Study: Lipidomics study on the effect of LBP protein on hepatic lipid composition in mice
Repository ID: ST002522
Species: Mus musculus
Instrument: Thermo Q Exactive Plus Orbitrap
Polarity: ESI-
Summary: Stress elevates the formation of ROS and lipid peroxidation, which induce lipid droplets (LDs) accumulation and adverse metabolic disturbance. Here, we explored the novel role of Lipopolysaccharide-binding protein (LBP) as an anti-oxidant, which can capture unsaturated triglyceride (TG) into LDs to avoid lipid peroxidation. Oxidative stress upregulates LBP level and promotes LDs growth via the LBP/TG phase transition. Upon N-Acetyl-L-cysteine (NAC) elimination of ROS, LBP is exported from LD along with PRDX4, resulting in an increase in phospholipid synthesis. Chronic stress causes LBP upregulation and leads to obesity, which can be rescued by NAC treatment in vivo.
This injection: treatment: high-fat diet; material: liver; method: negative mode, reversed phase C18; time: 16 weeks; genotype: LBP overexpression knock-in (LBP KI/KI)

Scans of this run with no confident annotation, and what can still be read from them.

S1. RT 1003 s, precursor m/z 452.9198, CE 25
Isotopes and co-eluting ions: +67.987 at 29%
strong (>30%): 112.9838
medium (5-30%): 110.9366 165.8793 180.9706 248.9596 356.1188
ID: Likely inorganic or metal-containing ion. Confidence 0.80.

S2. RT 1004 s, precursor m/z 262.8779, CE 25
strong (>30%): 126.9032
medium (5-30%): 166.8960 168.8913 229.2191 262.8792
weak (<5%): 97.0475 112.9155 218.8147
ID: Likely inorganic or metal-containing ion. Confidence 0.80.

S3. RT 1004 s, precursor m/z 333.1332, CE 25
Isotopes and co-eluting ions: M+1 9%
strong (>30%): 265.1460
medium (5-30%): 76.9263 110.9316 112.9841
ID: Best ion formula, uncertain: C13H26NaO6S-. This ion alone may not settle the call. Confidence 0.77.

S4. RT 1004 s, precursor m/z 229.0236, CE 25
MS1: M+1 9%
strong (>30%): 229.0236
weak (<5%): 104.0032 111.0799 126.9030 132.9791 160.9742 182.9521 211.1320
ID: Likely inorganic or metal-containing ion. Confidence 0.80.

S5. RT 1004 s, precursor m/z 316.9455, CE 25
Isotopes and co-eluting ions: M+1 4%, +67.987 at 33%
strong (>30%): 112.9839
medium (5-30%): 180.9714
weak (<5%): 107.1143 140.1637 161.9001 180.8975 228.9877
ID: Likely inorganic or metal-containing ion. Confidence 0.80.

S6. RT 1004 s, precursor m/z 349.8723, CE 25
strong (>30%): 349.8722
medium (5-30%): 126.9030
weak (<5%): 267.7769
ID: Likely inorganic or metal-containing ion. This scan alone may not settle the call. Confidence 0.78.

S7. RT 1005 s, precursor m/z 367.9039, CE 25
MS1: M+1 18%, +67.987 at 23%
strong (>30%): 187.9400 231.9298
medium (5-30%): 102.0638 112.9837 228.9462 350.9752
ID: Likely inorganic or metal-containing ion. Confidence 0.80.

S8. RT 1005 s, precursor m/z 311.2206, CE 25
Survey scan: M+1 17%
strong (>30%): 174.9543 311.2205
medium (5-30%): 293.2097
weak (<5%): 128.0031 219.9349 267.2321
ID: Mass differences fit H2O to 293.2097. Best ion formula, uncertain: C18H31O4-.

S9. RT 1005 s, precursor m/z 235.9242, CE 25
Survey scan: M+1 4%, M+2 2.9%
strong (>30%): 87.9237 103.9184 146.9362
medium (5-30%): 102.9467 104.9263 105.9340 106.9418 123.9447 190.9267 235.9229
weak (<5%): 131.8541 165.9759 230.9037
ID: Likely inorganic or metal-containing ion. Confidence 0.80.

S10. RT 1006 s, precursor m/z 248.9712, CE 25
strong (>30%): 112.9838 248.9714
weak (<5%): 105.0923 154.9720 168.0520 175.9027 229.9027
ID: Likely inorganic or metal-containing ion. Confidence 0.65. The spectrum may be mixed.

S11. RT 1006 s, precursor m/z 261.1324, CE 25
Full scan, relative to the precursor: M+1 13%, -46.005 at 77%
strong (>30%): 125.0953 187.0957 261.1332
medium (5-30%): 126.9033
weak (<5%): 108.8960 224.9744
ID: Best ion formula, uncertain: C12H21O6-. This scan alone may not settle the call. Confidence 0.83.

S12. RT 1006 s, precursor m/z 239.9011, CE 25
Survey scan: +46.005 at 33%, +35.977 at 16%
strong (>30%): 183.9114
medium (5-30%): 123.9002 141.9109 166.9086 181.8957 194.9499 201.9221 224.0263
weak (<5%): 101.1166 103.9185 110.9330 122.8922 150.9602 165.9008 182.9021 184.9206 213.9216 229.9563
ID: Likely inorganic or metal-containing ion. Confidence 0.80.

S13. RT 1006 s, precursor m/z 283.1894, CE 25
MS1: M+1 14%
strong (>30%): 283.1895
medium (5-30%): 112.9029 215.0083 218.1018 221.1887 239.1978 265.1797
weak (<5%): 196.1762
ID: The ion is C16H27O4-. This scan alone may not settle the call.

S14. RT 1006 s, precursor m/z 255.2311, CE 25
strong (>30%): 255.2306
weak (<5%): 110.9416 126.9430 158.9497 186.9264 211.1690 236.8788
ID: Best ion formula, uncertain: C16H31O2-. The spectrum may be mixed.

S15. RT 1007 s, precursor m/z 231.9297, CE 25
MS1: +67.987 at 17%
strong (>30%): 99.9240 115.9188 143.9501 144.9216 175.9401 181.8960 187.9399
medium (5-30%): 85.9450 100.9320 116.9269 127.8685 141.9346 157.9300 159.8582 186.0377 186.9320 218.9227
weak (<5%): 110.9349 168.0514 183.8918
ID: Likely inorganic or metal-containing ion. Confidence 0.80.

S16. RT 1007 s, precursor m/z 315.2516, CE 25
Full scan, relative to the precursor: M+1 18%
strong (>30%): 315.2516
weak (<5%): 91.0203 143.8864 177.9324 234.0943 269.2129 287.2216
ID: Best ion formula, uncertain: C18H35O4-. This scan alone may not settle the call.

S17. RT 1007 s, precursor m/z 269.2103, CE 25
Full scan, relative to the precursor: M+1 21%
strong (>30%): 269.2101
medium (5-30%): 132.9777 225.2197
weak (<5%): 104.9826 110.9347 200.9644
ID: Mass differences fit CO2 to 225.2197. The ion is C16H29O3-. This scan alone may not settle the call.

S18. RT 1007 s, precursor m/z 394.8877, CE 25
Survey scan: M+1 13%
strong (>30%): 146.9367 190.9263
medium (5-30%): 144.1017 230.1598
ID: Likely inorganic or metal-containing ion. Confidence 0.65.

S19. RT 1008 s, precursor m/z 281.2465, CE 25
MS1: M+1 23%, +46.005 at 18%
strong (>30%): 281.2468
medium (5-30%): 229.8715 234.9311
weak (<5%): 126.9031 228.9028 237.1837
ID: Best ion formula, uncertain: C18H33O2-.
